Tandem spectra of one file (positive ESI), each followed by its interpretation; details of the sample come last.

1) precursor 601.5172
93.0695, 8 = C7H9+
95.0852, 34 = C7H11+
97.1009, 11 = C7H13+
107.0853, 8 = C8H11+
109.1010, 24 = C8H13+
121.1011, 19 = C9H13+
123.1167, 14 = C9H15+
135.1168, 17 = C10H15+
137.1324, 8 = C10H17+
149.1324, 11 = C11H17+
161.1325, 5 = C12H17+
163.1482, 7 = C12H19+
245.2262, 5 = C18H29+
247.2418, 6 = C18H31+
263.2367, 17 = C18H31O+
265.2527, 13 = C18H33O+
545.4926, 8 = C36H65O3+
601.5186, 100 = C39H69O4+ (precursor)
Interpretation: Ion formula probably C39H69O4+. Estimated probability 0.85. Elutes at 1662 s.

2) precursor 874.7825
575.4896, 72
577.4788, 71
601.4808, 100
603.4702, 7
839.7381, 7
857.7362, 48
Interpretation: The ion is C55H104NO6+. This scan alone may not settle the call. Much of the strong signal is not assigned to this ion. Elutes at 1663 s.

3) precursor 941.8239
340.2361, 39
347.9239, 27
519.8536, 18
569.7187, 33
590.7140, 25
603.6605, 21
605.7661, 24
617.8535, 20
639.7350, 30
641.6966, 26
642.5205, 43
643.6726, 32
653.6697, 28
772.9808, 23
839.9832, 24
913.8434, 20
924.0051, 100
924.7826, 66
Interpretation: Ion formula probably C59H109N2O6+. This ion alone may not settle the call. Elutes at 1664 s.

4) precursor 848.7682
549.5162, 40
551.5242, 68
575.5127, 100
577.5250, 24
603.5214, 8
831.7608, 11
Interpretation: The ion is C53H102NO6+. Elutes at 1665 s.

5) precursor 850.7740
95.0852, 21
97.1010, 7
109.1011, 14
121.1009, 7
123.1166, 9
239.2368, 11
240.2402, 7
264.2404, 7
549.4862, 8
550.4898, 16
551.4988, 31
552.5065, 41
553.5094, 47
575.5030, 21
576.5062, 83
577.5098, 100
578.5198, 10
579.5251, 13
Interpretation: The ion is C53H102NO6+. The selected precursor is its M+2 isotope peak. Elutes at 1667 s.

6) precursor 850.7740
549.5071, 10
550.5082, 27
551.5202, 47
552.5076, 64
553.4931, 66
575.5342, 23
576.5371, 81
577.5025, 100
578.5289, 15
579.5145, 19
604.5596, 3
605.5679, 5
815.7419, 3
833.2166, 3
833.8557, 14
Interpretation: The ion is C53H102NO6+. The selected precursor is its M+2 isotope peak. Elutes at 1667 s.

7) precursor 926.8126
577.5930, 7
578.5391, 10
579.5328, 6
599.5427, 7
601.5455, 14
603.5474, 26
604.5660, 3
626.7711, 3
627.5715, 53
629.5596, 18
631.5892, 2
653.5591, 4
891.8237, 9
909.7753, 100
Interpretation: Ion formula probably C59H108NO6+. This scan alone may not settle the call. Elutes at 1668 s.

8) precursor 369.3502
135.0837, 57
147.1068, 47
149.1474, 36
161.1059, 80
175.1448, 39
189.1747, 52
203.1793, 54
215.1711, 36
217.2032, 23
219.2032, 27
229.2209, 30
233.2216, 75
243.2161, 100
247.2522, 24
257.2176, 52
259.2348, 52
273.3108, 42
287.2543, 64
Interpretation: Ion formula probably C27H45+. This scan alone may not settle the call. Much of the strong signal is not assigned to this ion. Elutes at 1671 s.

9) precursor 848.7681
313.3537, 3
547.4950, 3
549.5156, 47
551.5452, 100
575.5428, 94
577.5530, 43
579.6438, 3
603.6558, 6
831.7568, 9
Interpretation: The ion is C53H102NO6+. This scan alone may not settle the call. Elutes at 1675 s.

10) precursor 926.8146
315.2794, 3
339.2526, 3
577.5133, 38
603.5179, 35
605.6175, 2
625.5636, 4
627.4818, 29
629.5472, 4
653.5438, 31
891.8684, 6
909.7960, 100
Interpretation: The ion is C59H108NO6+. Elutes at 1677 s.

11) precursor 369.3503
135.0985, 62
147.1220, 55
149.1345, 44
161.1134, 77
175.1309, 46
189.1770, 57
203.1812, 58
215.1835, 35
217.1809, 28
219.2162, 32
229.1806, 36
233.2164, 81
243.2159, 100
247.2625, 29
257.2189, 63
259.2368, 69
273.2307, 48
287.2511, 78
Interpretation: Ion formula probably C27H45+. This scan alone may not settle the call. Much of the strong signal is not assigned to this ion. Elutes at 1681 s.

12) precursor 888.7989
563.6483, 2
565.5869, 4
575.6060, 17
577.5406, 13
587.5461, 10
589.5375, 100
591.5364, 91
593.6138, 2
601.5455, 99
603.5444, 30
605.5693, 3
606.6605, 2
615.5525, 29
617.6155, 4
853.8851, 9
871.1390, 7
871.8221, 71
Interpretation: The ion is C56H106NO6+. Elutes at 1683 s.

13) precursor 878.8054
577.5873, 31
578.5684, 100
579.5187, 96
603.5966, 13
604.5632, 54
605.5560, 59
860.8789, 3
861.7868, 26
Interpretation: Ion formula probably C55H106NO6+. The selected precursor is its M+2 isotope peak. Elutes at 1685 s.

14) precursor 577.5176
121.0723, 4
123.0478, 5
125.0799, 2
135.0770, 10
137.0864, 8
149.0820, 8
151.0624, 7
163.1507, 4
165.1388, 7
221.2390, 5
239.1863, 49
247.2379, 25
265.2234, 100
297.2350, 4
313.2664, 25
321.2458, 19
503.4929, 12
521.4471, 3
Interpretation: Ion formula probably C37H69O4+. This scan alone may not settle the call. Much of the strong signal is not assigned to this ion. Elutes at 1687 s.

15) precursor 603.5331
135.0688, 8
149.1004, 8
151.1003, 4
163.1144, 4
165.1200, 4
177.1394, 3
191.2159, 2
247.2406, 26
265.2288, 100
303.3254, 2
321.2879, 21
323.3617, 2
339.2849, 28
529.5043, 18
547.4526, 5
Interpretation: Ion formula probably C39H71O4+. This scan alone may not settle the call. Much of the strong signal is not assigned to this ion. Elutes at 1687 s.

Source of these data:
Instrument: LTQ Velos ETD
Study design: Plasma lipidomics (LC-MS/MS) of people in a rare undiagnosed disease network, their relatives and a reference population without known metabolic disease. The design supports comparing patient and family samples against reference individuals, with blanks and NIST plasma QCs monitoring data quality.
Run type: pooled QC
Method: LC-MS/MS lipidomics positive mode
Dataset: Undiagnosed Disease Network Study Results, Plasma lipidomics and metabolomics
